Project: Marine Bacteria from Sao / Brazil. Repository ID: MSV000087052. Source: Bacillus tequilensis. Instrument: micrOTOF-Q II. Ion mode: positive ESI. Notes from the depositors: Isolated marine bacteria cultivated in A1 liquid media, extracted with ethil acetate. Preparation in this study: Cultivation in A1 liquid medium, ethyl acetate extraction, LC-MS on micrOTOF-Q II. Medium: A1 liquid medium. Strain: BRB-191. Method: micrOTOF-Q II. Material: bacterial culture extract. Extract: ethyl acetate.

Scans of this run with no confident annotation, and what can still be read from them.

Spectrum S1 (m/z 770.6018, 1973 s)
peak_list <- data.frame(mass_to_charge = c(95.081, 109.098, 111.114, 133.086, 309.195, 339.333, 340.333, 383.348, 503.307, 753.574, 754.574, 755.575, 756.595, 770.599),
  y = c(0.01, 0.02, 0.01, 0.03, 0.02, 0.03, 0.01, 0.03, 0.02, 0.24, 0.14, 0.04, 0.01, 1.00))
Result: Likely formula C40H80O12 ([M+NH4]+, ion C40H84NO12+). Confidence 0.71.
Structure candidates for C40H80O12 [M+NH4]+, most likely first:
CCCCCCCCC=CCCCCCCCCOCCOCCOCCOCCOCCOCCOCCOCCOCCOCCOCCO (in silico) (0.15)
other (0.85)
Peak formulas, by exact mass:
770.599 precursor
753.574 C40H81O12+
503.307 C22H47O12+
383.348 C24H47O3+
133.086 C6H13O3+

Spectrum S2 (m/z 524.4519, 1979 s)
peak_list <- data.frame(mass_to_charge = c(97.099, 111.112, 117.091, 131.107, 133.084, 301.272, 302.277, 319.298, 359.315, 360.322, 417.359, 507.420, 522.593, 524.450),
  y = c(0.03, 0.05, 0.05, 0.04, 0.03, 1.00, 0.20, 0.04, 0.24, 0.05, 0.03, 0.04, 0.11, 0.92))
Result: Best ion formula, uncertain: C28H62NO7+. Much of the strong signal is not assigned to this ion.

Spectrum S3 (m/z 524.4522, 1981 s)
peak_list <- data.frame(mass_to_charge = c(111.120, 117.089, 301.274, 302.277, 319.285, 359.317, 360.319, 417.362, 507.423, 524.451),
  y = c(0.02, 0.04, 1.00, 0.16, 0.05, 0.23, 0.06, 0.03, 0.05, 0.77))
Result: Best ion formula, uncertain: C28H62NO7+. Much of the strong signal is not assigned to this ion.

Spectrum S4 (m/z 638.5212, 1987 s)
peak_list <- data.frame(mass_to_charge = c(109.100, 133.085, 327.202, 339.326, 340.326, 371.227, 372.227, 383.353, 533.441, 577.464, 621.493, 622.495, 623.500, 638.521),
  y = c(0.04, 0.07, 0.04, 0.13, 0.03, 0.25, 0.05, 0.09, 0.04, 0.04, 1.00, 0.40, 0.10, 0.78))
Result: Likely formula C34H68O9 ([M+NH4]+, ion C34H72NO9+). Confidence 0.87.
Structure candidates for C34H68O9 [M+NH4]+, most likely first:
CCCCCCCCC=CCCCCCCCCOCCOCCOCCOCCOCCOCCOCCOCCO (0.40)
other (0.60)
Peak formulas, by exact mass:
638.521 precursor
621.493 C34H69O9+
533.441 C30H61O7+
371.227 C16H35O9+
339.326 C22H43O2+
109.100 C8H13+

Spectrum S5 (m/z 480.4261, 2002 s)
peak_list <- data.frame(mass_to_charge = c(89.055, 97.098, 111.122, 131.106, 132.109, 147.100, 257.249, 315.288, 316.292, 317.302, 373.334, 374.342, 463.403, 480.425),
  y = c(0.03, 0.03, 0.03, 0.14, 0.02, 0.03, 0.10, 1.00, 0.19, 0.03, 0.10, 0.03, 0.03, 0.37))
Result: Best ion formula, uncertain: C26H58NO6+. Much of the strong signal is not assigned to this ion.

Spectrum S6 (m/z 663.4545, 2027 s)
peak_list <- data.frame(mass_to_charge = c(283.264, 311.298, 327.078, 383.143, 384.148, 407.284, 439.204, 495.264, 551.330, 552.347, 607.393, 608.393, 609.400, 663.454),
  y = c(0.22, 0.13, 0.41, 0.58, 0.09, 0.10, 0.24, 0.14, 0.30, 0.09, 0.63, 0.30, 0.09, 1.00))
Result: Likely Tris(2,4-di-tert-butylphenyl)phosphate, CC(C)(C)c1ccc(OP(=O)(Oc2ccc(C(C)(C)C)cc2C(C)(C)C)Oc2ccc(C(C)(C)C)cc2C(C)(C)C)c(C(C)(C)C)c1 (C42H63O4P, [M+H]+). Confidence 0.71.
Structure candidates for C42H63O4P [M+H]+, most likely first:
Tris(2,4-di-tert-butylphenyl)phosphate, CC(C)(C)c1ccc(OP(=O)(Oc2ccc(C(C)(C)C)cc2C(C)(C)C)Oc2ccc(C(C)(C)C)cc2C(C)(C)C)c(C(C)(C)C)c1 (0.71)
other (0.29)
Peak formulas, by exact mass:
663.454 precursor
607.393 C38H56O4P+
551.330 C34H48O4P+
495.264 C30H40O4P+
439.204 C26H32O4P+
383.143 C22H24O4P+

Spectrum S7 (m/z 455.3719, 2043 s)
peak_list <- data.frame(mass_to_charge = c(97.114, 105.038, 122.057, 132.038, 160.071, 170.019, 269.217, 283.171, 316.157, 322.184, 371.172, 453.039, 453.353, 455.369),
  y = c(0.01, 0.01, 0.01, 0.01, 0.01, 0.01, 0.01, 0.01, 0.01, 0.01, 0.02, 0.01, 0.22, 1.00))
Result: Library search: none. Formula candidates: C27H51O5+, score 0.11.

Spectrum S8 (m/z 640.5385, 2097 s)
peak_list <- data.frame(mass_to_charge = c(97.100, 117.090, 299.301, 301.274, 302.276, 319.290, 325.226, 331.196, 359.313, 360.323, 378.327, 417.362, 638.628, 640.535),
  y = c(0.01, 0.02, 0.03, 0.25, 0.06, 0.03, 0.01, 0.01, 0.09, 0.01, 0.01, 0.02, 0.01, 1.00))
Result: Best ion formula, uncertain: C34H74NO9+. Confidence 0.66.
Peak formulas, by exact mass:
640.535 precursor
301.274 C18H37O3+
117.090 C6H13O2+
97.100 C7H13+
